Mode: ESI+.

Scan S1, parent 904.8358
Masse 605.5779 Int. 100, Masse 577.5569 Int. 53 (C38H73O3+), Masse 631.6063 Int. 36 (C42H79O3+), Masse 603.5703 Int. 33, Masse 887.8247 Int. 26, Masse 904.8256 Int. 4, Masse 549.5248 Int. 2
ID: Composition C57H110NO6+; not identified further. Likely class: Glycerolipids. A better scan would help confirm this. tR 28.6 min.

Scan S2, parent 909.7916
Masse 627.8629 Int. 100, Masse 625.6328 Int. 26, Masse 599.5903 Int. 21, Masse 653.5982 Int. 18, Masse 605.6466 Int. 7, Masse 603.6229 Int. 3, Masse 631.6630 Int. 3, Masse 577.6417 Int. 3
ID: Composition C57H106NaO6+; not identified further. A better scan would help confirm this. tR 28.6 min.

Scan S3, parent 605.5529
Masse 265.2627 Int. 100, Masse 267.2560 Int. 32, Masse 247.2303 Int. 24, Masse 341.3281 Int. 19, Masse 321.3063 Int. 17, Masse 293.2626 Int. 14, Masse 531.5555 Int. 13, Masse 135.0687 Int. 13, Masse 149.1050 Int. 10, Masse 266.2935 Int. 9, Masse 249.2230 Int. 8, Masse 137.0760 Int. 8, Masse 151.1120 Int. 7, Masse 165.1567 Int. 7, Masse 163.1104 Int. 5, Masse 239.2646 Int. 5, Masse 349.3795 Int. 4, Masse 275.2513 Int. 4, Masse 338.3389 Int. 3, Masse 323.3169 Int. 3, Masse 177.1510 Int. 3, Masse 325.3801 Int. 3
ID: Composition C39H73O4+; not identified further. A better scan would help confirm this. Much of the strong signal is not assigned to this ion. tR 28.7 min.

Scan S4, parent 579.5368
Masse 579.5371 Int. 100 (C37H71O4+ precursor), Masse 95.0860 Int. 57 (C7H11+), Masse 109.1017 Int. 39 (C8H13+), Masse 97.1016 Int. 27 (C7H13+), Masse 123.1174 Int. 23 (C9H15+), Masse 239.2383 Int. 19 (C16H31O+), Masse 111.1174 Int. 12 (C8H15+), Masse 137.1332 Int. 12 (C10H17+), Masse 267.2697 Int. 10 (C18H35O+), Masse 151.1490 Int. 5 (C11H19+), Masse 125.1331 Int. 4 (C9H17+), Masse 221.2275 Int. 3 (C16H29+), Masse 249.2589 Int. 3 (C18H33+), Masse 165.1647 Int. 3 (C12H21+), Masse 96.0893 Int. 3, Masse 110.1050 Int. 2, Masse 99.1173 Int. 2, Masse 240.2419 Int. 2, Masse 179.1803 Int. 2, Masse 99.0808 Int. 1, Masse 98.1049 Int. 1, Masse 121.1019 Int. 1
ID: Tentative composition C37H71O4+. tR 28.7 min.

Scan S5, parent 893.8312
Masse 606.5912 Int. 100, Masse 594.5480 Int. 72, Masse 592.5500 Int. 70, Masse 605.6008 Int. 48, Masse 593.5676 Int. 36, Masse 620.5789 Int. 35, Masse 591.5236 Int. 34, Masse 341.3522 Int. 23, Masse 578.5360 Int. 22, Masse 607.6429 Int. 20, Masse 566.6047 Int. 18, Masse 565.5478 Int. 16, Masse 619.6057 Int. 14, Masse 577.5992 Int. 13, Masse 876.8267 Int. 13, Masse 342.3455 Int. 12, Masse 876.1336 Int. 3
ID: Tentative composition C55H109N2O6+. This ion alone may not settle the call. tR 28.8 min.

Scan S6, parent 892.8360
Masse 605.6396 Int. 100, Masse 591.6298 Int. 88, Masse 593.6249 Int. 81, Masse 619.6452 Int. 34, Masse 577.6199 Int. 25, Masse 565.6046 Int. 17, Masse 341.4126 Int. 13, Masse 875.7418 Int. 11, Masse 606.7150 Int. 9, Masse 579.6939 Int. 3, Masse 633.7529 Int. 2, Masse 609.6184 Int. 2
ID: Tentative composition C56H110NO6+. tR 28.8 min.

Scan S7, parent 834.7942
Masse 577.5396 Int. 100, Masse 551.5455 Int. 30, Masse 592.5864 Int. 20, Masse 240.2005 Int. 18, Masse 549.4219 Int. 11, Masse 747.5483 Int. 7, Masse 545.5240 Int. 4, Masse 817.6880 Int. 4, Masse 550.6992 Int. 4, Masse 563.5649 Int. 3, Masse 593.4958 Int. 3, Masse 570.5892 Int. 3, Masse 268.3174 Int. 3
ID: Tentative composition C53H104NO5+. A better scan would help confirm this. tR 28.8 min.

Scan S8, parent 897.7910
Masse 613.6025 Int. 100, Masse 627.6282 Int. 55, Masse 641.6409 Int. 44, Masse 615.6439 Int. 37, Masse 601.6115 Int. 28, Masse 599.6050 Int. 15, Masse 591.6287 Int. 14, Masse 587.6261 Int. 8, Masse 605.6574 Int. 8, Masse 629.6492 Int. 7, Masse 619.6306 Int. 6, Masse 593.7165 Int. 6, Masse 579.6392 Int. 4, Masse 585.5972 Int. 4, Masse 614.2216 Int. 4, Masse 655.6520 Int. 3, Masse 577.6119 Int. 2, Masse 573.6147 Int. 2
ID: Tentative composition C56H106NaO6+. This ion alone may not settle the call. tR 28.9 min.

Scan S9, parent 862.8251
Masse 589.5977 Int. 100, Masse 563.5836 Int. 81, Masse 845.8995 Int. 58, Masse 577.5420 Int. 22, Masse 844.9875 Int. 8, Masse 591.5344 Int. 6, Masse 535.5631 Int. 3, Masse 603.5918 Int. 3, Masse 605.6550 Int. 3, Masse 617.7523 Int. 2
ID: Tentative composition C55H108NO5+. A better scan would help confirm this. tR 28.9 min.

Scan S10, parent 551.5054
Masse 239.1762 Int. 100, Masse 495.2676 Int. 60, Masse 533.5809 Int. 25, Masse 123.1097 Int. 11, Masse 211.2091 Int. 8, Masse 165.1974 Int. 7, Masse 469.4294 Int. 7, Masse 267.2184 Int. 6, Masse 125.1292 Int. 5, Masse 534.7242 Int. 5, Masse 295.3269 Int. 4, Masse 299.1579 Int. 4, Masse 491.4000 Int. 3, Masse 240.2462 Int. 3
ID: Tentative composition C35H67O4+. A better scan would help confirm this. tR 28.9 min.

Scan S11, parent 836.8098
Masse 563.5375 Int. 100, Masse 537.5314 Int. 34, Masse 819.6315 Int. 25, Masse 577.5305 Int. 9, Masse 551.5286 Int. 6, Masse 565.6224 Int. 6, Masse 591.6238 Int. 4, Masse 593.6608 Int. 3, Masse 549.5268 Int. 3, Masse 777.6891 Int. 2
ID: Composition C53H106NO5+; not identified further. tR 29.0 min.

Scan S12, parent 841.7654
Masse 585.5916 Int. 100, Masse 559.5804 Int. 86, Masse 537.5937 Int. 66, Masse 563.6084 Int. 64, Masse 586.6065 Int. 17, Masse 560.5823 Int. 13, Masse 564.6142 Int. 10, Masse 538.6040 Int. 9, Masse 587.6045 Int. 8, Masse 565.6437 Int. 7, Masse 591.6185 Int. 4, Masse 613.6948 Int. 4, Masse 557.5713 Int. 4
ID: Composition C53H102NaO5+; not identified further. This ion alone may not settle the call. tR 29.0 min.

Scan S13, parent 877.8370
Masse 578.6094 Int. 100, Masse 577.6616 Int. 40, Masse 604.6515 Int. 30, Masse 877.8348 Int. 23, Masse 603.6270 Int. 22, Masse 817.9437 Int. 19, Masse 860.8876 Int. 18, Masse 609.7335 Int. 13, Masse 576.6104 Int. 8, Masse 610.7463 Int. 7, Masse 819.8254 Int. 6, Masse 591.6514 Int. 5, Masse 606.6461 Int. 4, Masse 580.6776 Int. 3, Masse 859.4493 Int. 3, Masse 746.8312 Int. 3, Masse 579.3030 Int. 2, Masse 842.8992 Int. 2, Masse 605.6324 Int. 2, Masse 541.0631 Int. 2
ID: Tentative composition C55H109N2O5+. A better scan would help confirm this. tR 29.0 min.

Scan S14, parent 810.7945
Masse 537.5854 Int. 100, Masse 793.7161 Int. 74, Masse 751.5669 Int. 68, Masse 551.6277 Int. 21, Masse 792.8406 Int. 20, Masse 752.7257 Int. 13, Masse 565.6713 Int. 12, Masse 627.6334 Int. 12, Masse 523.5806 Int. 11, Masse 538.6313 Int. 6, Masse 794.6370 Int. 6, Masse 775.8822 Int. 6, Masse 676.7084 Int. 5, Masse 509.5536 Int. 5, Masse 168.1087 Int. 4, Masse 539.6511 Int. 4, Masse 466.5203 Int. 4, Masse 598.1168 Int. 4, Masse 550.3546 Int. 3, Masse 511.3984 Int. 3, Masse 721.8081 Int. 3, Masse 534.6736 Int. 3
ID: Tentative composition C51H104NO5+. tR 29.0 min.

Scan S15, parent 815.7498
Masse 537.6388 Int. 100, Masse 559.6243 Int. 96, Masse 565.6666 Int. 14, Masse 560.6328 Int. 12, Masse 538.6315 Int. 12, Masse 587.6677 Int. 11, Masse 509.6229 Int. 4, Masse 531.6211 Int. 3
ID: Tentative composition C51H100NaO5+. This ion alone may not settle the call. tR 29.0 min.

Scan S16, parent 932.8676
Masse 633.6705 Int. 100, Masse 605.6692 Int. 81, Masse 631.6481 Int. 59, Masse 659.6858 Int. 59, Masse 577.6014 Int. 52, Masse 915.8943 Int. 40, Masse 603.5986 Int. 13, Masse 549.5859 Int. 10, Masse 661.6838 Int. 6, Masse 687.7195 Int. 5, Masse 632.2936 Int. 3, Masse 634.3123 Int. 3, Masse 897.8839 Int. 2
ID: Tentative composition C59H114NO6+. tR 29.1 min.

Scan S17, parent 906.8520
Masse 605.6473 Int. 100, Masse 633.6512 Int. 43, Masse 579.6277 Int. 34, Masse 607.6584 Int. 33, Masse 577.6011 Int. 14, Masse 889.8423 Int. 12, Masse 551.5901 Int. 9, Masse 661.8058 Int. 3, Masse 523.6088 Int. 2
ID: Tentative composition C57H112NO6+. tR 29.1 min.

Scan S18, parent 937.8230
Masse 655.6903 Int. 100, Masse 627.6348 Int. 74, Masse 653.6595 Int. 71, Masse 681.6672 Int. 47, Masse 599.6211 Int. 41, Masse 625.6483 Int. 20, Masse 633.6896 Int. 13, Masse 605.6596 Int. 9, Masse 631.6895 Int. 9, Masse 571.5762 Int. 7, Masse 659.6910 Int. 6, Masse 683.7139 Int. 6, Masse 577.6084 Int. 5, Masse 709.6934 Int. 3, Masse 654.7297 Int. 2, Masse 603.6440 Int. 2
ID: Composition C59H110NaO6+; not identified further. A better scan would help confirm this. tR 29.1 min.

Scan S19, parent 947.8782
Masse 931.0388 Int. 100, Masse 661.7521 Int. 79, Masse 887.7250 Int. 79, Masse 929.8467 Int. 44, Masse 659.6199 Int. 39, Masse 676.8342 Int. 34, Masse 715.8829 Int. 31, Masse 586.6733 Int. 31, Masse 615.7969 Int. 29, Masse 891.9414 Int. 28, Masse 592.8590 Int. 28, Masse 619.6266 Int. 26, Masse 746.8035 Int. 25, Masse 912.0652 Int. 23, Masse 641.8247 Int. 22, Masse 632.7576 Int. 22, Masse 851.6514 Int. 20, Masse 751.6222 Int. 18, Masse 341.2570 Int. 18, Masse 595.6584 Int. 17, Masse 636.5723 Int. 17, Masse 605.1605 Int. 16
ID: Tentative composition C59H115N2O6+. This ion alone may not settle the call. tR 29.1 min.

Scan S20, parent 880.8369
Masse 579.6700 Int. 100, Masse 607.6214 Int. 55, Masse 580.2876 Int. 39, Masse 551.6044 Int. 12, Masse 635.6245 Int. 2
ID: Tentative composition C55H110NO6+. tR 29.1 min.

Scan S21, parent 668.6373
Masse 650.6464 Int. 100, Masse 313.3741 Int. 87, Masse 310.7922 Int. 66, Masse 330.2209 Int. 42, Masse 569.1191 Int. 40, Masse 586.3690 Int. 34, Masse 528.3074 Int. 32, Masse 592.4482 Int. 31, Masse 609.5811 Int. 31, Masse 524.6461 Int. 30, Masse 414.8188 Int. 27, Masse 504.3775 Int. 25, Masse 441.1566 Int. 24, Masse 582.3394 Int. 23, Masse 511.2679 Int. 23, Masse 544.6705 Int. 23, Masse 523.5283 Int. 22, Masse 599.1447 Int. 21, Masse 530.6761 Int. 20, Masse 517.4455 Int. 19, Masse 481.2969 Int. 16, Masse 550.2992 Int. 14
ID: Tentative composition C45H82NO2+. A better scan would help confirm this. tR 29.2 min.

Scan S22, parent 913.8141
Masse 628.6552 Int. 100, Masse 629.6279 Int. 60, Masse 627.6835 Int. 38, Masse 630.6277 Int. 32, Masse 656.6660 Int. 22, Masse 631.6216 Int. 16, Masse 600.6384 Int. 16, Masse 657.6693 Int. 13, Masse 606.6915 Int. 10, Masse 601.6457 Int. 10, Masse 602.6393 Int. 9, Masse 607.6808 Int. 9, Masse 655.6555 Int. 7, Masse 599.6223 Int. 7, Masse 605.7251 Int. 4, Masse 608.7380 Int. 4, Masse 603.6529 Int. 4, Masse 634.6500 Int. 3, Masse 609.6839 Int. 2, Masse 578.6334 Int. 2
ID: Tentative composition C57H108NaO6+. tR 29.2 min.

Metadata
Species: Homo sapiens
Mass spectrometer: LTQ Orbitrap Velos
Sample: material: cells; treatment: viral protein NSP7 plasmid; strain: HEK293T; time: 48 h
Dataset: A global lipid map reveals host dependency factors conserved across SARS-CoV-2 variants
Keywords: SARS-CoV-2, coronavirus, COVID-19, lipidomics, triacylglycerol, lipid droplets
